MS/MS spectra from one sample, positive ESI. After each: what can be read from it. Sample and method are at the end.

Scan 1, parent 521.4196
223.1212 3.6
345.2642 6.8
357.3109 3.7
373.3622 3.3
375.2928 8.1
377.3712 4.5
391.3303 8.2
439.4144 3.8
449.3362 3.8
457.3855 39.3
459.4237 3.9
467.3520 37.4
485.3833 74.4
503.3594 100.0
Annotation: Best ion formula, uncertain: C32H57O5+. A better scan would help confirm this. Some main peaks are unassigned, so the spectrum may be mixed. Eluted at 376 s.

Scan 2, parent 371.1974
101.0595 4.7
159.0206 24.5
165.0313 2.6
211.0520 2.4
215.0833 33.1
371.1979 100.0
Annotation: Likely metal adduct ion. Confidence 0.51. Eluted at 392 s.

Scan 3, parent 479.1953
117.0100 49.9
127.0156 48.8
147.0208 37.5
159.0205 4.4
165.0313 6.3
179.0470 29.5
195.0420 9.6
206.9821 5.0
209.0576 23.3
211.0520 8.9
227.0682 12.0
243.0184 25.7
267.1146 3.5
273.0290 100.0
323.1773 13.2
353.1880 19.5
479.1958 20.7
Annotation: Likely formula C21H36O8P2 ([M+H]+, ion C21H37O8P2+). Confidence 0.81. Eluted at 395 s.
Structure candidates for C21H36O8P2 [M+H]+, most likely first: COP(=O)(OC)OCC1(CO)COP(Oc2ccc(C(C)(C)C)cc2C(C)(C)C)OC1 (in silico): 13% | other: 87%
Annotated peaks: m/z 479.1958 C21H37O8P2+ (precursor) | m/z 353.1880 C19H30O4P+ | m/z 323.1773 C18H28O3P+ | m/z 273.0290 C7H15O7P2+ | m/z 243.0184 C6H13O6P2+ | m/z 211.0520 C10H12O3P+ | m/z 209.0576 C7H14O5P+ | m/z 206.9821 C2H9O7P2+ | m/z 195.0420 C6H12O5P+ | m/z 179.0470 C6H12O4P+ | m/z 165.0313 C5H10O4P+ | m/z 159.0205 C6H8O3P+ | m/z 147.0208 C5H8O3P+ | m/z 127.0156 C2H8O4P+

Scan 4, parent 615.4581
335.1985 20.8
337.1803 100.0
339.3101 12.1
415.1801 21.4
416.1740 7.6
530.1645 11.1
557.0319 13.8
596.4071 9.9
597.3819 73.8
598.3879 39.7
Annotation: Composition C36H64NaO6+; not identified further. A better scan would help confirm this. Eluted at 425 s.

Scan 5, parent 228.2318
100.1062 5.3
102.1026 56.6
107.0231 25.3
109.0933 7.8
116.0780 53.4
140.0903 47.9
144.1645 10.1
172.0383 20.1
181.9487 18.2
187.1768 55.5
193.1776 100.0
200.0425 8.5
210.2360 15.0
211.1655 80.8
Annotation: Best ion formula, uncertain: C14H30NO+. A better scan would help confirm this. Some main peaks are unassigned, so the spectrum may be mixed. Eluted at 454 s.

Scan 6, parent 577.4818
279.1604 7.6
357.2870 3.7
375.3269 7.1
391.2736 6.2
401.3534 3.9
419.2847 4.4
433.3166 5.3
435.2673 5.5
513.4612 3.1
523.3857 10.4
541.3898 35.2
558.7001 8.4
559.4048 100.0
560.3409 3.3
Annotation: Composition C36H65O5+; not identified further. A better scan would help confirm this. Some main peaks are unassigned, so the spectrum may be mixed. Eluted at 487 s.

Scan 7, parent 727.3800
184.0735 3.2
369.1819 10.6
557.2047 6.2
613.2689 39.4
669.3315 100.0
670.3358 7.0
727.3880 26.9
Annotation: Not annotated. Eluted at 487 s.

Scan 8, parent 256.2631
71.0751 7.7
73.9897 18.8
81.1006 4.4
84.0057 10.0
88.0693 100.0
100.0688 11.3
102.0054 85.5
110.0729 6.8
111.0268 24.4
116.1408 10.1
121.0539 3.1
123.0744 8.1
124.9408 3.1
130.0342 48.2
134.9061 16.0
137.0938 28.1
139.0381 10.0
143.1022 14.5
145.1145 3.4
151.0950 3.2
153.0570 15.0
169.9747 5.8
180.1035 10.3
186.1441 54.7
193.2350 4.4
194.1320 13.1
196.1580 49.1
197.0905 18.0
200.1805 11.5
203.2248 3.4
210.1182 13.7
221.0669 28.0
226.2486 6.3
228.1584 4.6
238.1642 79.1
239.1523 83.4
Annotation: Best ion formula, uncertain: C16H34NO+. Some main peaks are unassigned, so the spectrum may be mixed. Eluted at 553 s.

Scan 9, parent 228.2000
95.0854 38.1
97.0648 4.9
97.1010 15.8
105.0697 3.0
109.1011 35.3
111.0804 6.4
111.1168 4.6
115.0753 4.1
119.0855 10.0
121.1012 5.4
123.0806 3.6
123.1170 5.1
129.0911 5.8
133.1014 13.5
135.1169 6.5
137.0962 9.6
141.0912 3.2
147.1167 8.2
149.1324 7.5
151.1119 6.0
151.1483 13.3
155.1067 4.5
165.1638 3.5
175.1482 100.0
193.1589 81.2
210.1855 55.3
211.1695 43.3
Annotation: Unknown. Eluted at 584 s.

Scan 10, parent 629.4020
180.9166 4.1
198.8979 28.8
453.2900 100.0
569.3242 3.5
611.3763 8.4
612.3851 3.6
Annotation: Composition C35H58NaO8+; not identified further. A better scan would help confirm this. Some main peaks are unassigned, so the spectrum may be mixed. Eluted at 590 s.

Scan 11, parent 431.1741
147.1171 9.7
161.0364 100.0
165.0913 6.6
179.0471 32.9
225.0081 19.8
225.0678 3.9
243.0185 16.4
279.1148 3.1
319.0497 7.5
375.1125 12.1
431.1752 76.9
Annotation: Best ion formula, uncertain: C20H33O6P2+. Confidence 0.52. Eluted at 593 s.
Structure candidates for C20H32O6P2 [M+H]+, most likely first: COP1OCC2(CO1)COP(Oc1ccc(C(C)(C)C)cc1C(C)(C)C)OC2 (in silico): 18% | other: 82%
Annotated peaks: m/z 431.1752 C20H33O6P2+ (precursor) | m/z 375.1125 C16H25O6P2+ | m/z 319.0497 C12H17O6P2+ | m/z 243.0185 C6H13O6P2+ | m/z 225.0081 C6H11O5P2+ | m/z 165.0913 C10H13O2+ | m/z 161.0364 C6H10O3P+ | m/z 147.1171 C11H15+

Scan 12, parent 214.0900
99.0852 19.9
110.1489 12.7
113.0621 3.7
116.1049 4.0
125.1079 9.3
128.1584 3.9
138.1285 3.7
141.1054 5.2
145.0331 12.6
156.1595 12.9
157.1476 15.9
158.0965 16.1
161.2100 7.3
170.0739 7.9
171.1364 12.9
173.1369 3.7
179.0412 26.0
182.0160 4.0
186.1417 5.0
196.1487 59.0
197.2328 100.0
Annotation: Unassigned. Eluted at 644 s.

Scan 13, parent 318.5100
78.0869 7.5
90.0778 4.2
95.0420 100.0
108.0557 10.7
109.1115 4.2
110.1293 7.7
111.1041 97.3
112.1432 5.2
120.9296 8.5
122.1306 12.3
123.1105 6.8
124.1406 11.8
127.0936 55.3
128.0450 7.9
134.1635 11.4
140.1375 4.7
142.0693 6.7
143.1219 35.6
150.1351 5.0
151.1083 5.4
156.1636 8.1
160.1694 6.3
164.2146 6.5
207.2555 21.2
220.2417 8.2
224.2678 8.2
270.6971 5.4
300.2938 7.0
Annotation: Small ions: 108.0557 C5H6N3+. Eluted at 657 s.

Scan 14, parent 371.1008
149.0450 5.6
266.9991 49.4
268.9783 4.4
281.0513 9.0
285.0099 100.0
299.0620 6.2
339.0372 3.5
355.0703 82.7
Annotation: Likely siloxane background ion. A better scan would help confirm this. Confidence 0.93. Eluted at 665 s.

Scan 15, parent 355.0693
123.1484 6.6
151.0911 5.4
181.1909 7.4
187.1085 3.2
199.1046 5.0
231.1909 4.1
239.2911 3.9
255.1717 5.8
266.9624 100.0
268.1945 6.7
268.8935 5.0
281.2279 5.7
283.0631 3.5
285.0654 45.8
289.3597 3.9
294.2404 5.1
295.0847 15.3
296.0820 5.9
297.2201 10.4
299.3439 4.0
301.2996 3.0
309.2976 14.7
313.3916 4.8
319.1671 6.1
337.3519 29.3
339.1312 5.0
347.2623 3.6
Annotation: Likely siloxane background ion. A better scan would help confirm this. Confidence 0.93. Eluted at 674 s.

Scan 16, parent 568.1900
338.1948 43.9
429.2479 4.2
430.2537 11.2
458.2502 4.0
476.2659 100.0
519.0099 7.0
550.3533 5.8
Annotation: Likely siloxane background ion. A better scan would help confirm this. Confidence 0.89. Eluted at 676 s.

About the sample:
Sample origin: Homo sapiens
Acquired on: LTQ Velos ETD
Study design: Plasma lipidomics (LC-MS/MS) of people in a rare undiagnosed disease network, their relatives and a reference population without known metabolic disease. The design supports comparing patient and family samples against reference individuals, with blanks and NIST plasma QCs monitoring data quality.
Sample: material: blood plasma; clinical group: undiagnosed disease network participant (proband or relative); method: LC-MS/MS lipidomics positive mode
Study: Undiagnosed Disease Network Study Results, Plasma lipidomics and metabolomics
